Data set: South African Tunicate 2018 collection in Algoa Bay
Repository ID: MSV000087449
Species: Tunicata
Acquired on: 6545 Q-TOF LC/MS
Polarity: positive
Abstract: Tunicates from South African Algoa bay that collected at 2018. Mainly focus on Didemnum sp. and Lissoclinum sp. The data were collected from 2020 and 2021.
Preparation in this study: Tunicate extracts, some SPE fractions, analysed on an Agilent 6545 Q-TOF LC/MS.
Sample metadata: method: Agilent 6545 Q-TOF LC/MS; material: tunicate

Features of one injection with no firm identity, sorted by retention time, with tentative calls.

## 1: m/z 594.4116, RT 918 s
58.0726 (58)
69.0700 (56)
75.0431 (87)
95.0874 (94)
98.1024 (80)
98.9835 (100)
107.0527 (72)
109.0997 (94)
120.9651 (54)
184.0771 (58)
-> C30H61NO8P+; most likely C30H60NO8P as [M+H]+. No structure assigned. Some main peaks are unassigned, so the spectrum may be mixed.

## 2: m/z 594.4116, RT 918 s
55.0540 (35) [C4H7+]
57.0327 (54) [C3H5O+]
57.0682 (23)
69.0701 (100) [C5H9+]
81.0684 (51)
83.0861 (19) [C6H11+]
89.0588 (36)
95.0866 (45)
98.9850 (65)
375.6867 (18)
-> Tentatively the lipid PA 27:1 (C30H57O8P, [M+NH4]+).

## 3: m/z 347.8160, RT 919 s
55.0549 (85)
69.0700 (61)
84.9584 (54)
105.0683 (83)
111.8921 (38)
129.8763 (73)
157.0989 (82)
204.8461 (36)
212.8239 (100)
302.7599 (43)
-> Reads as inorganic or metal-containing ion.

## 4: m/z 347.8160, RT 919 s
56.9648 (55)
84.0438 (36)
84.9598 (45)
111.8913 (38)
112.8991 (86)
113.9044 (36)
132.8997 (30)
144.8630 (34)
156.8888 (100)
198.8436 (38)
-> Reads as inorganic or metal-containing ion.

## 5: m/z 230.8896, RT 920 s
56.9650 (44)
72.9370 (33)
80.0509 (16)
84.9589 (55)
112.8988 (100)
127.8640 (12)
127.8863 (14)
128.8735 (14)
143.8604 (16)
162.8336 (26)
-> Reads as inorganic or metal-containing ion.

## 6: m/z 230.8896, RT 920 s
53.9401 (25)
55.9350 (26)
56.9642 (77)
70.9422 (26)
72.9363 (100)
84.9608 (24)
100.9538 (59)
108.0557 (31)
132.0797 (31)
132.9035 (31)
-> Reads as inorganic or metal-containing ion.

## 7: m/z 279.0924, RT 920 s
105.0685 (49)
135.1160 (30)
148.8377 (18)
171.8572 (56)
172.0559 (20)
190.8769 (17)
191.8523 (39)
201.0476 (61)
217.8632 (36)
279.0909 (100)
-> Best ion formula, uncertain: C18H16OP+. This scan alone may not settle the call.

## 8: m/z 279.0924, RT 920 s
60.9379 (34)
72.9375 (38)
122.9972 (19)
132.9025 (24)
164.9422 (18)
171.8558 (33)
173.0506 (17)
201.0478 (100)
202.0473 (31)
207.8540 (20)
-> Best ion formula, uncertain: C18H16OP+. Some main peaks are unassigned, so the spectrum may be mixed.

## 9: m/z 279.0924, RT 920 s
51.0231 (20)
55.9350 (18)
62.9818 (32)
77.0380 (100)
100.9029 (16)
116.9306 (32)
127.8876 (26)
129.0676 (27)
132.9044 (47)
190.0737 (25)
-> Best ion formula, uncertain: C18H16OP+. This scan alone may not settle the call. Some main peaks are unassigned, so the spectrum may be mixed.

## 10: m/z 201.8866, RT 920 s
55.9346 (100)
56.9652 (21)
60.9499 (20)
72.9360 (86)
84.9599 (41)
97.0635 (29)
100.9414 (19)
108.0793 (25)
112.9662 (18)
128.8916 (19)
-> Reads as inorganic or metal-containing ion.

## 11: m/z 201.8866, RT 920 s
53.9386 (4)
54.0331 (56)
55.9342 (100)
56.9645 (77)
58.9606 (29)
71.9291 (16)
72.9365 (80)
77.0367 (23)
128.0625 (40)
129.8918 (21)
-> Reads as inorganic or metal-containing ion.

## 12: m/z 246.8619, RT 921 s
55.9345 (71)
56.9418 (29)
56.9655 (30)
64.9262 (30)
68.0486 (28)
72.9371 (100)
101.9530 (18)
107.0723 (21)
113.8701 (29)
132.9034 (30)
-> Reads as inorganic or metal-containing ion.

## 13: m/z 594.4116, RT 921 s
60.0457 (31)
69.0700 (35) [C5H9+]
83.0835 (38)
88.0408 (23)
106.0500 (100) [C3H8NO3+]
155.0098 (16) [C3H8O5P+]
167.1768 (34)
177.1107 (26)
548.7210 (15)
576.4001 (33) [C30H59NO7P+ (H2O lost)]
-> Best ion formula, uncertain: C30H61NO8P+.

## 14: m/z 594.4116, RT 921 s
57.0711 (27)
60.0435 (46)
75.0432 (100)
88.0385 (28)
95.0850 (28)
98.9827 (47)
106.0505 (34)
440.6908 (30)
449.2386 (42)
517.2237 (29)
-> Best ion formula, uncertain: C30H61NO8P+.

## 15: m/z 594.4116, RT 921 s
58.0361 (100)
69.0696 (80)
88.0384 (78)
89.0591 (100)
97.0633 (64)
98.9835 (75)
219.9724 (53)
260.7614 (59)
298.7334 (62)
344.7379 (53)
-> Best ion formula, uncertain: C30H61NO8P+. This scan alone may not settle the call. Some main peaks are unassigned, so the spectrum may be mixed.

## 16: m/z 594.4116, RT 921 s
75.0455 (33)
83.0853 (26) [C6H11+]
98.9847 (65) [H4O4P+]
106.0498 (100) [C3H8NO3+]
173.0222 (32)
177.1114 (47)
416.7345 (56)
507.3822 (75)
524.6761 (16)
594.4086 (43) [C30H61NO8P+ precursor]
-> Best ion formula, uncertain: C30H61NO8P+.

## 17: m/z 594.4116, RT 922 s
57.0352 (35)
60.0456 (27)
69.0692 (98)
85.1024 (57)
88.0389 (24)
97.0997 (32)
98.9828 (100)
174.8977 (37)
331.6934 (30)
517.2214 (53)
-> Best ion formula, uncertain: C30H61NO8P+.

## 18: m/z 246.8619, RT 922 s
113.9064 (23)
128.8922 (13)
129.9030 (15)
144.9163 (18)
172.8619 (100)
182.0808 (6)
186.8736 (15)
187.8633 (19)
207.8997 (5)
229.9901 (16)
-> Reads as inorganic or metal-containing ion.

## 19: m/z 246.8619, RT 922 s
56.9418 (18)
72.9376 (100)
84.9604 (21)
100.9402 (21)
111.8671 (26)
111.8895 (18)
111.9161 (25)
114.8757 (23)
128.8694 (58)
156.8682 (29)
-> Reads as inorganic or metal-containing ion.

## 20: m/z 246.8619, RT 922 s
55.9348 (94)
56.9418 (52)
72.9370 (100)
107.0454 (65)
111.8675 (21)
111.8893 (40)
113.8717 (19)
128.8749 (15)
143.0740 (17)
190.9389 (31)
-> Reads as inorganic or metal-containing ion.

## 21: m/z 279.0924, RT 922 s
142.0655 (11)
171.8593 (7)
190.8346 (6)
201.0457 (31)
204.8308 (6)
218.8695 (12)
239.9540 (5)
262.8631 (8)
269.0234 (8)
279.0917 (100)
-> [M+H]+ of C18H15OP; best candidate, uncertain: Triphenylphosphine oxide, O=P(c1ccccc1)(c1ccccc1)c1ccccc1.

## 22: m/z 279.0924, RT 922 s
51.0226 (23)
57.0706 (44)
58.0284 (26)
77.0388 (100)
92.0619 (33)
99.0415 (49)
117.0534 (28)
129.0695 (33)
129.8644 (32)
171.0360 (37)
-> Composition C18H16OP+; not identified further. This scan alone may not settle the call.

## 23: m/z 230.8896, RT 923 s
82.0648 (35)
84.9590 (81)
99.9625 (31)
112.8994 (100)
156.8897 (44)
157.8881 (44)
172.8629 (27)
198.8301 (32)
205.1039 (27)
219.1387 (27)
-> Reads as inorganic or metal-containing ion.

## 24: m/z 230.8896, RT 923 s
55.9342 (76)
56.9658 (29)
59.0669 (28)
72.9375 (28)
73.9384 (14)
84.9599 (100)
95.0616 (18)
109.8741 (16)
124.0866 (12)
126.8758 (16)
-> Reads as inorganic or metal-containing ion.

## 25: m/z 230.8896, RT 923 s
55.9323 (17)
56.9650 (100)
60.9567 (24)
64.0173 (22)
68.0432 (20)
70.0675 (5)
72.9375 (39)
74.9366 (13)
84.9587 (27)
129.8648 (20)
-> Reads as inorganic or metal-containing ion.

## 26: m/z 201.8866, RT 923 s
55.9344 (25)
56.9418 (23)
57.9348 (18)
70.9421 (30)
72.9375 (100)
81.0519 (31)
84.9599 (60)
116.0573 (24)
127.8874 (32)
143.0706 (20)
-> Reads as inorganic or metal-containing ion.

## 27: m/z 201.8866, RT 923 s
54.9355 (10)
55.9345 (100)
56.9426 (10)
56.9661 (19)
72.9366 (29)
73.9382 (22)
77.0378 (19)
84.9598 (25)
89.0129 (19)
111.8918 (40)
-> Reads as inorganic or metal-containing ion.

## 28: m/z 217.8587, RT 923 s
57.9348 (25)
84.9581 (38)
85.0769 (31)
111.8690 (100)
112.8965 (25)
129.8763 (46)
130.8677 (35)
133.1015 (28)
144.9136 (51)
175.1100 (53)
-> Reads as inorganic or metal-containing ion.

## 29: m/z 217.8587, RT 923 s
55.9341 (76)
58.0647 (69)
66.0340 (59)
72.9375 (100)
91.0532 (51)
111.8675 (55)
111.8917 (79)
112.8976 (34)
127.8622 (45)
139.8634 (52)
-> Reads as inorganic or metal-containing ion.

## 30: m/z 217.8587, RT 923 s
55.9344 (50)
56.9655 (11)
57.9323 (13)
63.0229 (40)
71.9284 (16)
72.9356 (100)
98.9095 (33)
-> Reads as inorganic or metal-containing ion.

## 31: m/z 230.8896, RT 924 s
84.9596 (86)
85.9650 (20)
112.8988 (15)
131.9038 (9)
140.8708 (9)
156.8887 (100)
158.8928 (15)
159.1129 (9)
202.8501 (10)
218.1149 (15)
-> Reads as inorganic or metal-containing ion.

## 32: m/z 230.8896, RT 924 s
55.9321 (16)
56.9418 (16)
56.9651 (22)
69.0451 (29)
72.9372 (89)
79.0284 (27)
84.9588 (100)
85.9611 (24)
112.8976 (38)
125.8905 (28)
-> Best ion formula, uncertain: C4HBrNaO5+. This scan alone may not settle the call. Some main peaks are unassigned, so the spectrum may be mixed.

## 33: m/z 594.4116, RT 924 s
60.0459 (20)
69.0697 (23) [C5H9+]
83.0854 (29) [C6H11+]
88.0382 (43) [C3H6NO2+]
89.0591 (36)
106.0495 (100) [C3H8NO3+]
186.0111 (41)
409.4019 (29) [C27H53O2+]
460.7537 (19)
517.2242 (43)
-> Best ion formula, uncertain: C30H61NO8P+.

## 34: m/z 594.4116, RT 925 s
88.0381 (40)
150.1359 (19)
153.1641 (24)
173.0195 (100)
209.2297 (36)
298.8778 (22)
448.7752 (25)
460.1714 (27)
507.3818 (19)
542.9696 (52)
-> Best ion formula, uncertain: C30H61NO8P+. This scan alone may not settle the call.
